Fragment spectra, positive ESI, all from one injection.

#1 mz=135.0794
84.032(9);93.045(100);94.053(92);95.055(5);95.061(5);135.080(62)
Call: Best ion formula, uncertain: C9H11O+. A better scan would help confirm this. Much of the strong signal is not assigned to this ion. tR 0.0 min.

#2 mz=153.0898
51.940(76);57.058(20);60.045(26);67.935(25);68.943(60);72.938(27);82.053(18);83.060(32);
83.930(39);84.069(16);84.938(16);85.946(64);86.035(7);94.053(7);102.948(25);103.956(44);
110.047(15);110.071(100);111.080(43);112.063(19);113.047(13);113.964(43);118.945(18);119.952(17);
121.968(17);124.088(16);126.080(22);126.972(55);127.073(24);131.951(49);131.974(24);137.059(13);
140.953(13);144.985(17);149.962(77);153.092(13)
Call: Best ion formula, uncertain: C9H13O2+. A better scan would help confirm this. Much of the strong signal is not assigned to this ion. tR 0.1 min.

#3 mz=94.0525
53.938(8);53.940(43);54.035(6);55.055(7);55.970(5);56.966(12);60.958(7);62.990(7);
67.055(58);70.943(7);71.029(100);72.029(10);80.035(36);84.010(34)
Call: Low-mass fragments fit 54.035 C3H4N+. tR 0.1 min.

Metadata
Source: Mus musculus
MS platform: Q-Exactive
Preparation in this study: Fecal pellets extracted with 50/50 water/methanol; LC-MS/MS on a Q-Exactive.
Sample metadata: material: feces; extract: 50/50 water/methanol; cage: 10; medium: high-fat diet; genotype: LDLR knockout; dose: 4 weeks; time: collection 2; treatment: intermittent hypoxia (IHH); setting: In chamber; latitude and longitude as deposited: 32.84 N, 117.26 W
Study: Mouse Fecal Metabolites
Keywords: Mouse, Fecal, Feces
Repository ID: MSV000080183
